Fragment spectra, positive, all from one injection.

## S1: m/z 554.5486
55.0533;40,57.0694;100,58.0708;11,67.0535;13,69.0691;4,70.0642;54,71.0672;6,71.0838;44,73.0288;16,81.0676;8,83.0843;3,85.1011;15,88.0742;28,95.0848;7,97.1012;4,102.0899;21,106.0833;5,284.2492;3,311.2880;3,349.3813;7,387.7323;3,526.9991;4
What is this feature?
Tentative composition C35H72NO3+. Elutes at 3.2 min.
Fragment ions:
m/z 55.0533 C4H7+
m/z 57.0694 C4H9+
m/z 67.0535 C5H7+
m/z 69.0691 C5H9+
m/z 71.0838 C5H11+
m/z 73.0288 C3H5O2+
m/z 85.1011 C6H13+
m/z 95.0848 C7H11+
m/z 349.3813 C25H49+

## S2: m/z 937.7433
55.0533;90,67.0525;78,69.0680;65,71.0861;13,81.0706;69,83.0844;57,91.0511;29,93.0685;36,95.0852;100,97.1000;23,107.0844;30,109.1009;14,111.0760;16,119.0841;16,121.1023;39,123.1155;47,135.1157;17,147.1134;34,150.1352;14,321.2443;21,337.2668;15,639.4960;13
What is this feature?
Fragments with one fitting formula: 121.1023 C9H13+, 109.1009 C8H13+, 97.1000 C7H13+, 83.0844 C6H11+, 81.0706 C6H9+, 71.0861 C5H11+, 55.0533 C4H7+. Formula: undetermined. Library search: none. Elutes at 3.3 min.

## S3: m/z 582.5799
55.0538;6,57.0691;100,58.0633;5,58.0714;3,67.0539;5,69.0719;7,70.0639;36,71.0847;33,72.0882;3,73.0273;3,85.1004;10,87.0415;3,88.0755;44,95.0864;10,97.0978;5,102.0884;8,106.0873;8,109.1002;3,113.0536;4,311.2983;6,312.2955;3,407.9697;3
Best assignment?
Ranked ion formulas (unconfirmed): C37H76NO3+ (score 0.82, explains 71%). If right, neutral C37H75NO3, [M+H]+. Under C37H76NO3+: main product ions: 106.0873 C4H12NO2+, 95.0864 C7H11+, 88.0755 C4H10NO+, 85.1004 C6H13+, 71.0847 C5H11+, 70.0639 C4H8N+, 67.0539 C5H7+, 58.0633 C3H8N+, 57.0691 C4H9+, 55.0538 C4H7+. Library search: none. Elutes at 3.3 min.

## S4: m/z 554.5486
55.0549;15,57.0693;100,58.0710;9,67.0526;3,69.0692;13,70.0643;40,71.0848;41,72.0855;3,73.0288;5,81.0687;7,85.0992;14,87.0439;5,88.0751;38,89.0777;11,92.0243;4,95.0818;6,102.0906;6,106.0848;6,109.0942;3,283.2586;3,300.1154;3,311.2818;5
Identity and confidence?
Tentative composition C35H72NO3+. Elutes at 3.3 min.
Fragment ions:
m/z 55.0549 C4H7+
m/z 57.0693 C4H9+
m/z 69.0692 C5H9+
m/z 71.0848 C5H11+
m/z 73.0288 C3H5O2+
m/z 81.0687 C6H9+
m/z 87.0439 C4H7O2+

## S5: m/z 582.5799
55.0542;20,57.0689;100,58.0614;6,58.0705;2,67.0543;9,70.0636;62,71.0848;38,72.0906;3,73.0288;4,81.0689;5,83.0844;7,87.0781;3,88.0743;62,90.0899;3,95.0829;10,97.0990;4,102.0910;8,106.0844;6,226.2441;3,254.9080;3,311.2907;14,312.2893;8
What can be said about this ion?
Ranked ion formulas (unconfirmed): C37H76NO3+ (score 0.82, explains 80%). If right, neutral C37H75NO3, [M+H]+. Under C37H76NO3+: main product ions: 312.2893 C19H38NO2+, 311.2907 C20H39O2+, 106.0844 C4H12NO2+, 102.0910 C5H12NO+, 88.0743 C4H10NO+, 83.0844 C6H11+, 81.0689 C6H9+, 73.0288 C3H5O2+, 71.0848 C5H11+, 70.0636 C4H8N+, 67.0543 C5H7+, 57.0689 C4H9+, 55.0542 C4H7+. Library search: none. Elutes at 3.2 min.

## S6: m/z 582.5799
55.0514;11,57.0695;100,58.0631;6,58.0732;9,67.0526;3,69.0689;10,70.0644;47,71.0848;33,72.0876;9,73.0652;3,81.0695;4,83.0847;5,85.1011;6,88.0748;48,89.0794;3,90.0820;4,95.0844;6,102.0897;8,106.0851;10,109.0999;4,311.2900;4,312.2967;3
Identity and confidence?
Ranked ion formulas (unconfirmed): C37H76NO3+ (score 0.80, explains 74%). If right, neutral C37H75NO3, [M+H]+. Under C37H76NO3+: fragment formulas: 109.0999 C8H13+, 106.0851 C4H12NO2+, 102.0897 C5H12NO+, 95.0844 C7H11+, 88.0748 C4H10NO+, 85.1011 C6H13+, 83.0847 C6H11+, 71.0848 C5H11+, 70.0644 C4H8N+, 69.0689 C5H9+, 57.0695 C4H9+. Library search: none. Elutes at 3.3 min.

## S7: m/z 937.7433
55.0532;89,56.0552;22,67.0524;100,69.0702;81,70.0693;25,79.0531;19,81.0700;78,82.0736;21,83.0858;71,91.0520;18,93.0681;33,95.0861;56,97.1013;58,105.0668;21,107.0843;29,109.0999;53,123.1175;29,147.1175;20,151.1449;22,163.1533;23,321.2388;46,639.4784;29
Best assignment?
Tentative composition C57H102NaO8+. Elutes at 3.3 min.
Fragment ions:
m/z 55.0532 C4H7+
m/z 69.0702 C5H9+
m/z 81.0700 C6H9+
m/z 83.0858 C6H11+
m/z 95.0861 C7H11+
m/z 97.1013 C7H13+
m/z 123.1175 C9H15+
m/z 147.1175 C11H15+

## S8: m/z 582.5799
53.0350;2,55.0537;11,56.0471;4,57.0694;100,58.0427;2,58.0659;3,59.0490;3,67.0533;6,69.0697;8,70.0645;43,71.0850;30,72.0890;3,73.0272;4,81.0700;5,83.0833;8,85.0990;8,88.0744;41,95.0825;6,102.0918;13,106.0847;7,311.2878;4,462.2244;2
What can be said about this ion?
Ranked ion formulas (unconfirmed): C37H76NO3+ (score 0.78, explains 77%). If right, neutral C37H75NO3, [M+H]+. Under C37H76NO3+: fragments: 106.0847 C4H12NO2+, 102.0918 C5H12NO+, 88.0744 C4H10NO+, 81.0700 C6H9+, 71.0850 C5H11+, 70.0645 C4H8N+, 69.0697 C5H9+, 67.0533 C5H7+, 57.0694 C4H9+, 55.0537 C4H7+. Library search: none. Elutes at 3.3 min.

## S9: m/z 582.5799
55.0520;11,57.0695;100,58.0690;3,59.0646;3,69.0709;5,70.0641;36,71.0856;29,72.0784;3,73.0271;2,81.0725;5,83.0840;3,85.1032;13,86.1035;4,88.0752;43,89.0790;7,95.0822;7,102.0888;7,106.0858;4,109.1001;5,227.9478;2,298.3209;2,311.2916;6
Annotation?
Ranked ion formulas (unconfirmed): C37H76NO3+ (score 0.76, explains 62%). If right, neutral C37H75NO3, [M+H]+. Under C37H76NO3+: main product ions: 311.2916 C20H39O2+, 109.1001 C8H13+, 106.0858 C4H12NO2+, 88.0752 C4H10NO+, 71.0856 C5H11+, 70.0641 C4H8N+, 69.0709 C5H9+, 57.0695 C4H9+. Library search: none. Elutes at 3.3 min.

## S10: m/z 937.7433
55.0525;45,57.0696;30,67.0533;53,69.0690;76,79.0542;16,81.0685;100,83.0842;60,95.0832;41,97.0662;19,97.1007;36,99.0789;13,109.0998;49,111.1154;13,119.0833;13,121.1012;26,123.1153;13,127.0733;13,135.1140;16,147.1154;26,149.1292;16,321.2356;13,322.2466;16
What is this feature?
Tentative composition C57H102NaO8+. Elutes at 3.3 min.
Fragment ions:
m/z 55.0525 C4H7+
m/z 57.0696 C4H9+
m/z 67.0533 C5H7+
m/z 69.0690 C5H9+
m/z 79.0542 C6H7+
m/z 83.0842 C6H11+
m/z 97.1007 C7H13+
m/z 99.0789 C6H11O+
m/z 111.1154 C8H15+
m/z 121.1012 C9H13+

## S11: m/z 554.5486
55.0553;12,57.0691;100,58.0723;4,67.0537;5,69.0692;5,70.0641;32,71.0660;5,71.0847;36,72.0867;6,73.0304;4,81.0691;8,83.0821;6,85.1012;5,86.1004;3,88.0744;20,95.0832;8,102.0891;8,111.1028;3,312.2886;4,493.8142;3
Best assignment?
Tentative composition C35H72NO3+. Elutes at 3.2 min.
Fragment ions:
m/z 55.0553 C4H7+
m/z 57.0691 C4H9+
m/z 67.0537 C5H7+
m/z 69.0692 C5H9+
m/z 71.0847 C5H11+
m/z 81.0691 C6H9+
m/z 85.1012 C6H13+

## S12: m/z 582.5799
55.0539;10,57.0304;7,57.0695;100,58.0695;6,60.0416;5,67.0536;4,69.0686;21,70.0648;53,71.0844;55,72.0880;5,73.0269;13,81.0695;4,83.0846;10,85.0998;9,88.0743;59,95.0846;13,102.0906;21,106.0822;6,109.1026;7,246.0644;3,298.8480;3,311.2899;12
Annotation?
Ranked ion formulas (unconfirmed): C37H76NO3+ (score 0.77, explains 78%). If right, neutral C37H75NO3, [M+H]+. Under C37H76NO3+: fragment formulas: 102.0906 C5H12NO+, 95.0846 C7H11+, 88.0743 C4H10NO+, 85.0998 C6H13+, 83.0846 C6H11+, 81.0695 C6H9+, 73.0269 C3H5O2+, 71.0844 C5H11+, 70.0648 C4H8N+, 69.0686 C5H9+, 67.0536 C5H7+, 57.0695 C4H9+, 55.0539 C4H7+. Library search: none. Elutes at 3.3 min.

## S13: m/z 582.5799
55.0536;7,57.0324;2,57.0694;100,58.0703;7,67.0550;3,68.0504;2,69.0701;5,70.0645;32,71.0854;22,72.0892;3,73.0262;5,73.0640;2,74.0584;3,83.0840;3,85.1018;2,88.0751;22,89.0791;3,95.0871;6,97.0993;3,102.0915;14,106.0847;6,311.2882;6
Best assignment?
Ranked ion formulas (unconfirmed): C37H76NO3+ (score 0.79, explains 77%). If right, neutral C37H75NO3, [M+H]+. Under C37H76NO3+: fragment formulas: 106.0847 C4H12NO2+, 102.0915 C5H12NO+, 88.0751 C4H10NO+, 71.0854 C5H11+, 70.0645 C4H8N+, 69.0701 C5H9+, 57.0694 C4H9+, 55.0536 C4H7+. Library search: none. Elutes at 3.3 min.

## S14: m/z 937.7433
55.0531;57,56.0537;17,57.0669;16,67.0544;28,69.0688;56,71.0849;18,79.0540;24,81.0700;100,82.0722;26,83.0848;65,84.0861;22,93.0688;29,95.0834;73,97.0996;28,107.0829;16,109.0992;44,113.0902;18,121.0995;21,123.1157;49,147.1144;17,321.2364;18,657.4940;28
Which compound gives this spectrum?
Tentative composition C57H102NaO8+. Elutes at 3.3 min.
Fragment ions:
m/z 55.0531 C4H7+
m/z 67.0544 C5H7+
m/z 69.0688 C5H9+
m/z 71.0849 C5H11+
m/z 79.0540 C6H7+
m/z 81.0700 C6H9+
m/z 83.0848 C6H11+
m/z 97.0996 C7H13+
m/z 123.1157 C9H15+
m/z 321.2364 C18H34NaO3+

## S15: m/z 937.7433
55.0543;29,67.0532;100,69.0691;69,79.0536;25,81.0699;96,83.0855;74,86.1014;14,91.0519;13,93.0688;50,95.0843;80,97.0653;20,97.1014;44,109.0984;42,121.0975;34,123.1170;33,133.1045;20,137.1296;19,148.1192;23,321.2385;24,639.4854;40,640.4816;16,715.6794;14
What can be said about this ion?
Tentative composition C57H102NaO8+. Elutes at 3.3 min.
Fragment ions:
m/z 55.0543 C4H7+
m/z 69.0691 C5H9+
m/z 79.0536 C6H7+
m/z 81.0699 C6H9+
m/z 83.0855 C6H11+
m/z 97.0653 C6H9O+
m/z 97.1014 C7H13+
m/z 123.1170 C9H15+
m/z 639.4854 C37H67O8+

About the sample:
Sample origin: Antarctic bacteria
Acquired on: Agilent QTOF
Study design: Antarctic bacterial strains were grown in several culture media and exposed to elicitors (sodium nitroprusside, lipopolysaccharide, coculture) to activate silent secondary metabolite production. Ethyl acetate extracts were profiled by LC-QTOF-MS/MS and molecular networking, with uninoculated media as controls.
Medium: YES
Study: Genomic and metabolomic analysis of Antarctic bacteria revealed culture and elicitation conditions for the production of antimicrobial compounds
